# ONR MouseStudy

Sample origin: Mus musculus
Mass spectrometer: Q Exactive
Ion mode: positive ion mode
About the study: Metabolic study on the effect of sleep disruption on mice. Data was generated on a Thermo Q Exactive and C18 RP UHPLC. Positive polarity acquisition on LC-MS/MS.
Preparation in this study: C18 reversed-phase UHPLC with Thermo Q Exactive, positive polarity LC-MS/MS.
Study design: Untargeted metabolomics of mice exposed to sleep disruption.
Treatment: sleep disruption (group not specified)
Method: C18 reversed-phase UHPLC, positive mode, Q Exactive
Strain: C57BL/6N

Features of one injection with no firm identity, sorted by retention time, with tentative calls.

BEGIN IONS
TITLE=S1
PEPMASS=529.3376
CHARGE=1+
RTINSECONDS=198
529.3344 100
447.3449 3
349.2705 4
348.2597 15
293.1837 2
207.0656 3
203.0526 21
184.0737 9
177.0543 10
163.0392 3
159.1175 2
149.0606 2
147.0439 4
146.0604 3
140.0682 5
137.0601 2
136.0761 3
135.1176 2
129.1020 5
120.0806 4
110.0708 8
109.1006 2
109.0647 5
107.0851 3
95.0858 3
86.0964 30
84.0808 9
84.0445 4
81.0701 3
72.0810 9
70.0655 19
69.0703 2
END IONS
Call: Fragments with one fitting formula: 159.1175 C12H15+, 136.0761 C8H10NO+, 135.1176 C10H15+, 120.0806 C8H10N+, 110.0708 C5H8N3+, 109.1006 C8H13+, 107.0851 C8H11+, 95.0858 C7H11+, 86.0964 C5H12N+, 84.0808 C5H10N+, 84.0445 C4H6NO+, 81.0701 C6H9+, 72.0810 C4H10N+, 70.0655 C4H8N+, 69.0703 C5H9+. Commonly read as 110.0708 (histidine immonium), 84.0808 (lysine or pipecolate immonium), 70.0655 (proline immonium), though other structures fit. No formula scored well. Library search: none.

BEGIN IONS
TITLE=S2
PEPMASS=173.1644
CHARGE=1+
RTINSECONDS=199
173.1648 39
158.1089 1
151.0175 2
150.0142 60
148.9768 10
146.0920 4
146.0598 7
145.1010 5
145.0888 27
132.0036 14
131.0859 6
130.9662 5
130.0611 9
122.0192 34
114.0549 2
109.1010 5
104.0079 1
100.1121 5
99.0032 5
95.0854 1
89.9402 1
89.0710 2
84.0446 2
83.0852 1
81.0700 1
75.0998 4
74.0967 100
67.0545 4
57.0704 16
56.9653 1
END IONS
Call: Best ion formula, uncertain: C9H21N2O+.

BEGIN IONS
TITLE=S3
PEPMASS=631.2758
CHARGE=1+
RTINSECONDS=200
600.2578 21 C33H36N4O7+•
599.2514 45 C33H35N4O7+ (loss of CH4O)
484.2444 26 C26H34N3O6+
459.1783 45
458.1715 65 C26H24N3O5+
418.1744 17 C24H24N3O4+
400.1650 42 C24H22N3O3+
399.1560 23 C21H23N2O6+
345.1440 23 C18H21N2O5+
331.1314 20
313.1176 79 C17H17N2O4+
288.1406 14
287.1381 65 C16H19N2O3+
285.1227 20 C16H17N2O3+
269.1279 26 C16H17N2O2+
220.0961 34 C12H14NO3+
206.0807 37 C11H12NO3+
204.0654 90 C11H10NO3+
181.0493 21 C9H9O4+
177.0543 26 C10H9O3+
174.0548 53 C10H8NO2+
151.0388 52 C8H7O3+
147.0442 26 C9H7O2+
146.0604 26 C9H8NO+
145.0493 18 C6H9O4+
141.0182 14 C6H5O4+
140.0704 100 C7H10NO2+
127.0389 46 C6H7O3+
122.0602 25 C7H8NO+
120.0808 14 C8H10N+
91.0390 14 C3H7O3+
86.0965 33 C5H12N+
85.0284 42 C4H5O2+
84.0808 22 C5H10N+
72.0810 21 C4H10N+
70.0654 38 C4H8N+
END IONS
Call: Tentatively C=CC1=C(C)C(=Cc2[nH]c(C3c4[nH]c(CC5NC(=O)C(C)=C5CCO)c(C)c4C(=O)C3C(=O)OC)c(CCC(=O)O)c2C)NC1=O or a related isomer (C34H38N4O8, [M+H]+). Likely class: Tetrapyrroles and derivatives.
Ranked candidates for C34H38N4O8 [M+H]+: C=CC1=C(C)C(=Cc2[nH]c(C3c4[nH]c(CC5NC(=O)C(C)=C5CCO)c(C)c4C(=O)C3C(=O)OC)c(CCC(=O)O)c2C)NC1=O, p=38%; C=CC1=C(C)C(c2[nH]c(C3c4[nH]c(Cc5[nH]c(C=O)c(C)c5CCO)c(C)c4C(=O)C3C(=O)OC)c(CCC(=O)O)c2C)NC1=O, p=3%; not listed, p=59%

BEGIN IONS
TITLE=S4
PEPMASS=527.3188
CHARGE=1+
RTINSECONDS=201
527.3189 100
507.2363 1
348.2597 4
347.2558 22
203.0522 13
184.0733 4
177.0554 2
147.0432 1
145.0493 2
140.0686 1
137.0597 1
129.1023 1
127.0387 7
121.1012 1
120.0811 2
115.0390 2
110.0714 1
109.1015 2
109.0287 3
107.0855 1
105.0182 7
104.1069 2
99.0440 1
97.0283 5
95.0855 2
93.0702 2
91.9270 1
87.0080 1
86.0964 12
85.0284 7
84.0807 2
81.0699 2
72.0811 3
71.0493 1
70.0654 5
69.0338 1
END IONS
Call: Precursor loses C6H12O6 to 347.2558. Fragments with one fitting formula: 121.1012 C9H13+, 120.0811 C8H10N+, 115.0390 C5H7O3+, 109.1015 C8H13+, 109.0287 C6H5O2+, 107.0855 C8H11+, 105.0182 C3H5O4+, 104.1069 C5H14NO+, 95.0855 C7H11+, 93.0702 C7H9+, 87.0080 C3H3O3+, 86.0964 C5H12N+, 85.0284 C4H5O2+, 84.0807 C5H10N+, 81.0699 C6H9+, 72.0811 C4H10N+, 70.0654 C4H8N+, 69.0338 C4H5O+. Commonly read as 70.0654 (proline immonium), though other structures fit. No formula scored well. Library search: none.

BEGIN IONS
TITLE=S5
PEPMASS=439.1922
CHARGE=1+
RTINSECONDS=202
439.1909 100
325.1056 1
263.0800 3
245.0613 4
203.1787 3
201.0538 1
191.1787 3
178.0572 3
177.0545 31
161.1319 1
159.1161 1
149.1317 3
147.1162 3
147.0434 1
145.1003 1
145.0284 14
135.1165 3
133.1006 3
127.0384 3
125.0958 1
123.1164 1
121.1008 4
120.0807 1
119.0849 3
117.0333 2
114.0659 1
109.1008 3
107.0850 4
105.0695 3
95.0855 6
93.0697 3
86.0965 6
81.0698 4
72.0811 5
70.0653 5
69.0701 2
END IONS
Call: Fragments with one fitting formula: 149.1317 C11H17+, 147.1162 C11H15+, 135.1165 C10H15+, 133.1006 C10H13+, 121.1008 C9H13+, 119.0849 C9H11+, 109.1008 C8H13+, 107.0850 C8H11+, 105.0695 C8H9+, 95.0855 C7H11+, 93.0697 C7H9+, 86.0965 C5H12N+, 81.0698 C6H9+, 72.0811 C4H10N+, 70.0653 C4H8N+, 69.0701 C5H9+. Commonly read as 86.0965 (leucine or isoleucine immonium), though other structures fit. No formula scored well. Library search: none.

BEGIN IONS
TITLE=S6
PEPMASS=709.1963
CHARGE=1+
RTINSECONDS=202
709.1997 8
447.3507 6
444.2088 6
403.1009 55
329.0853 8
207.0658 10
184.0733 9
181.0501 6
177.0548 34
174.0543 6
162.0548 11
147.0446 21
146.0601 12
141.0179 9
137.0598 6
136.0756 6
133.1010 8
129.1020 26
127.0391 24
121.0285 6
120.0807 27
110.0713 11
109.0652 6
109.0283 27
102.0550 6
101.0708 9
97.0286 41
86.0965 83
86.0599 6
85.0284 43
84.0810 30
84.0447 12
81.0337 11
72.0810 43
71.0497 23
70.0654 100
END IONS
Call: Fragments with one fitting formula: 133.1010 C10H13+, 120.0807 C8H10N+, 109.0652 C7H9O+, 102.0550 C4H8NO2+, 101.0708 C4H9N2O+, 97.0286 C5H5O2+, 86.0965 C5H12N+, 86.0599 C4H8NO+, 85.0284 C4H5O2+, 84.0810 C5H10N+, 84.0447 C4H6NO+, 81.0337 C5H5O+, 72.0810 C4H10N+, 71.0497 C4H7O+, 70.0654 C4H8N+. Commonly read as 120.0807 (phenylalanine immonium), 84.0810 (lysine or pipecolate immonium), 70.0654 (proline immonium), though other structures fit. No formula scored well. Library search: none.

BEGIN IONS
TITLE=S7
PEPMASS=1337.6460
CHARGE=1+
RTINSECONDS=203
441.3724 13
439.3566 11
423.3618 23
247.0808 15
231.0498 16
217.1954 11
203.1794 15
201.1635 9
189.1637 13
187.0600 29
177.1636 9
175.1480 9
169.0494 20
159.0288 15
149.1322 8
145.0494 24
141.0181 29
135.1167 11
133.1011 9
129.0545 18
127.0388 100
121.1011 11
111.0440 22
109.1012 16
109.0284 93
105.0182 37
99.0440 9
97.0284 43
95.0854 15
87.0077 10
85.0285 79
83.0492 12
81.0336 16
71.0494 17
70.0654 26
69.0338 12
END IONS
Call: Fragments with one fitting formula: 149.1322 C11H17+, 135.1167 C10H15+, 133.1011 C10H13+, 121.1011 C9H13+, 109.1012 C8H13+, 105.0182 C3H5O4+, 95.0854 C7H11+, 87.0077 C3H3O3+, 85.0285 C4H5O2+, 71.0494 C4H7O+, 70.0654 C4H8N+, 69.0338 C4H5O+. Commonly read as 70.0654 (proline immonium), though other structures fit. No formula scored well. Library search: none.

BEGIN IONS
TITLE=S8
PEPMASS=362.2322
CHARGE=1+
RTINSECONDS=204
362.2348 14 C21H32NO4+ precursor
291.1961 8 C18H27O3+ (loss of C3H5NO)
232.1414 8
231.1380 61 C15H19O2+
213.1275 17 C15H17O+
203.1429 10 C14H19O+
185.1324 9 C14H17+
185.0961 11 C13H13O+
181.0495 100 C9H9O4+
177.0551 6 C10H9O3+
167.0703 16 C9H11O3+
159.1166 7 C12H15+
149.0232 6 C8H5O3+
135.1169 6 C10H15+
131.0856 7 C10H11+
127.0389 8 C6H7O3+
123.1168 8 C9H15+
121.1010 8 C9H13+
119.0855 12 C9H11+
109.1012 9 C8H13+
107.0856 12 C8H11+
105.0700 8 C8H9+
97.0648 7 C6H9O+
97.0284 8 C5H5O2+
95.0855 17 C7H11+
93.0700 9 C7H9+
91.0543 8 C7H7+
86.0967 14 C5H12N+
85.0287 8 C4H5O2+
81.0701 17 C6H9+
81.0336 7 C5H5O+
79.0546 6 C6H7+
69.0702 9 C5H9+
69.0338 7 C4H5O+
67.0546 8 C5H7+
57.0704 9 C4H9+
END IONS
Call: Best ion formula, uncertain: C21H32NO4+.

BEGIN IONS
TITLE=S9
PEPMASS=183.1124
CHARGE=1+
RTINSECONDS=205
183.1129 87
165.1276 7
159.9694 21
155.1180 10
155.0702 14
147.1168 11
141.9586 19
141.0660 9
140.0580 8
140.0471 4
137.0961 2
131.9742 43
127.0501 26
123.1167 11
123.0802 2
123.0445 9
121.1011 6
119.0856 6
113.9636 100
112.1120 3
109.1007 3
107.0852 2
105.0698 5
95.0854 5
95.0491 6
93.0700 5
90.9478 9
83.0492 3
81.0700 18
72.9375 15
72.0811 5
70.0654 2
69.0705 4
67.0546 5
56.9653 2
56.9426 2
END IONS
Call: Best ion formula, uncertain: C9H15N2O2+. This spectrum alone may not be enough to confirm it. Some main peaks are unassigned, so the spectrum may be mixed.

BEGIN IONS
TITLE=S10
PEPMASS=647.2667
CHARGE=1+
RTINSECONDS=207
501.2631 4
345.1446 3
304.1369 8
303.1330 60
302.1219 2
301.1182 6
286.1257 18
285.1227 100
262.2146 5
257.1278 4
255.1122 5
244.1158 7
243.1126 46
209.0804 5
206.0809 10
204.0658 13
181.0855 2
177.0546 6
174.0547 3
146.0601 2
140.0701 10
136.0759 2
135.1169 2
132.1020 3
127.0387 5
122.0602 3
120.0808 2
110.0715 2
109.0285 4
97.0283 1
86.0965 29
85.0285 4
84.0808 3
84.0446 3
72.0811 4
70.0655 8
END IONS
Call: Fragments with one fitting formula: 86.0965 C5H12N+, 70.0655 C4H8N+. Commonly read as 86.0965 (leucine or isoleucine immonium), though other structures fit. No formula scored well. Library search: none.

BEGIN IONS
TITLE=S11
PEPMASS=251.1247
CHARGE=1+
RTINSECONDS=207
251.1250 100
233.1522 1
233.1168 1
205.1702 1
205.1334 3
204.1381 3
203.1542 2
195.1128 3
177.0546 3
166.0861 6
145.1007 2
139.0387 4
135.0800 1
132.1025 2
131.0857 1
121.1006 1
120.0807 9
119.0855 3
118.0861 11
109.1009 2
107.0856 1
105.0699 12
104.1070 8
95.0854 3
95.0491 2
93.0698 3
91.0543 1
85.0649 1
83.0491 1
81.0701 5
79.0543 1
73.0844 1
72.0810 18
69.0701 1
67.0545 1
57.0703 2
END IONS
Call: Fragments with one fitting formula: 132.1025 C6H14NO2+, 120.0807 C8H10N+, 118.0861 C5H12NO2+, 109.1009 C8H13+, 107.0856 C8H11+, 104.1070 C5H14NO+, 95.0854 C7H11+, 93.0698 C7H9+, 81.0701 C6H9+, 79.0543 C6H7+, 72.0810 C4H10N+, 69.0701 C5H9+, 67.0545 C5H7+, 57.0703 C4H9+. Commonly read as 120.0807 (phenylalanine immonium), 104.1070 (choline), though other structures fit. No formula scored well. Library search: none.

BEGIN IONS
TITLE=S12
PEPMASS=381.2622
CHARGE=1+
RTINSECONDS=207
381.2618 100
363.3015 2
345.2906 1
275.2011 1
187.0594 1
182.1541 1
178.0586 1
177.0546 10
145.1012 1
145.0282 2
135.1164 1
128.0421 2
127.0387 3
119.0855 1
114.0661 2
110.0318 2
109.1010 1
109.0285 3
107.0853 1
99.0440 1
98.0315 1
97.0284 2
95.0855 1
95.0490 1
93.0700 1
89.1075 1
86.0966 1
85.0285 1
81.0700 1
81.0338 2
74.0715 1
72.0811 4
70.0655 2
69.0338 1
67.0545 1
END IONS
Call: Fragments with one fitting formula: 145.1012 C11H13+, 135.1164 C10H15+, 119.0855 C9H11+, 109.1010 C8H13+, 107.0853 C8H11+, 95.0855 C7H11+, 93.0700 C7H9+, 86.0966 C5H12N+, 85.0285 C4H5O2+, 81.0700 C6H9+, 81.0338 C5H5O+, 74.0715 C2H8N3+, 72.0811 C4H10N+, 70.0655 C4H8N+, 69.0338 C4H5O+, 67.0545 C5H7+. Commonly read as 70.0655 (proline immonium), though other structures fit. No formula scored well. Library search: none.

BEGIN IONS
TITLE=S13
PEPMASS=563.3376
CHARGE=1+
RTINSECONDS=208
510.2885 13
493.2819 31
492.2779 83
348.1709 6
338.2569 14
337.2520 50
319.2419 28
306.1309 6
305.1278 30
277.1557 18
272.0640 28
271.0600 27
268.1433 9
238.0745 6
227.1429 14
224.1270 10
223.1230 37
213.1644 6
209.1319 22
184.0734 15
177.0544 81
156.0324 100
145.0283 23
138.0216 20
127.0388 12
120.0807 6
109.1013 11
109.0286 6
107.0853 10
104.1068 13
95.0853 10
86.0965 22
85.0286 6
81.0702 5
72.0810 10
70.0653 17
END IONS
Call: Fragments with one fitting formula: 120.0807 C8H10N+, 109.1013 C8H13+, 107.0853 C8H11+, 104.1068 C5H14NO+, 95.0853 C7H11+, 86.0965 C5H12N+, 85.0286 C4H5O2+, 81.0702 C6H9+, 72.0810 C4H10N+, 70.0653 C4H8N+. Commonly read as 70.0653 (proline immonium), though other structures fit. No formula scored well. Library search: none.

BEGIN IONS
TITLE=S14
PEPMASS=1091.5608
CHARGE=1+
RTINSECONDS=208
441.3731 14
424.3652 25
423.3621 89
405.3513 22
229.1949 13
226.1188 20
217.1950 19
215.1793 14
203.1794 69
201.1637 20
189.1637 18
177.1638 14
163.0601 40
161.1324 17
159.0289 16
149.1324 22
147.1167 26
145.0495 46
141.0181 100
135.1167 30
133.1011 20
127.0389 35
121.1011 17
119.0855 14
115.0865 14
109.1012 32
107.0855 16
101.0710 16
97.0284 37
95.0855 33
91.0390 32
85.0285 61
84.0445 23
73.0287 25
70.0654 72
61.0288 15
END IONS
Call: Fragments with one fitting formula: 161.1324 C12H17+, 149.1324 C11H17+, 147.1167 C11H15+, 135.1167 C10H15+, 133.1011 C10H13+, 121.1011 C9H13+, 119.0855 C9H11+, 115.0865 C5H11N2O+, 109.1012 C8H13+, 107.0855 C8H11+, 101.0710 C4H9N2O+, 95.0855 C7H11+, 91.0390 C3H7O3+, 85.0285 C4H5O2+, 84.0445 C4H6NO+, 73.0287 C3H5O2+, 70.0654 C4H8N+, 61.0288 C2H5O2+. Commonly read as 84.0445 (glutamate or glutamine fragment), 70.0654 (proline immonium), though other structures fit. No formula scored well. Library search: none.

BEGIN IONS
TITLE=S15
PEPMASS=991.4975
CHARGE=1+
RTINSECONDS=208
473.3606 4
455.3521 5
437.3412 5
354.1772 10
243.1448 3
240.0980 3
226.1187 23 C10H16N3O3+
217.1336 5 C13H17N2O+
198.1234 5 C9H16N3O2+
189.1642 5 C14H21+
183.1497 6 C10H19N2O+
177.1639 3
163.0602 5 C6H11O5+
162.0551 4
149.1323 5 C11H17+
146.0925 3
145.0495 6 C6H9O4+
141.0182 11 C6H5O4+
135.1170 3
133.1011 5 C10H13+
129.0655 4 C5H9N2O2+
127.0392 7 C6H7O3+
121.1010 4
120.0808 10 C8H10N+
115.0865 16 C5H11N2O+
109.1011 4
101.0710 18 C4H9N2O+
97.0285 5 C5H5O2+
95.0856 6 C7H11+
91.0390 4 C3H7O3+
86.0965 15 C5H12N+
85.0285 11 C4H5O2+
84.0445 35 C4H6NO+
72.0811 4
71.0687 4
70.0654 100 C4H8N+
END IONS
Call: Best ion formula, uncertain: C47H67N12O12+.

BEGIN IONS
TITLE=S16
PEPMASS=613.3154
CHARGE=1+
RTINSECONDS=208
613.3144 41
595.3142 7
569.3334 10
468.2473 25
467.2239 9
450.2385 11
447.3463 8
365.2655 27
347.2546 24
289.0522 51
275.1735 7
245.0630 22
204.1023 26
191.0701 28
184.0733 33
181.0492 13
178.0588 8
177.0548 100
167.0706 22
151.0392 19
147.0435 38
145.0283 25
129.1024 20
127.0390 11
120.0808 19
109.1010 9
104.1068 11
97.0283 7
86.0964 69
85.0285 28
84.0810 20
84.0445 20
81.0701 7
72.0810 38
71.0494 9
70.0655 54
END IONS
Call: Fragments with one fitting formula: 120.0808 C8H10N+, 109.1010 C8H13+, 104.1068 C5H14NO+, 86.0964 C5H12N+, 85.0285 C4H5O2+, 84.0810 C5H10N+, 84.0445 C4H6NO+, 81.0701 C6H9+, 72.0810 C4H10N+, 71.0494 C4H7O+, 70.0655 C4H8N+. Commonly read as 120.0808 (phenylalanine immonium), 84.0810 (lysine or pipecolate immonium), 84.0445 (glutamate or glutamine fragment), though other structures fit. No formula scored well. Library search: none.
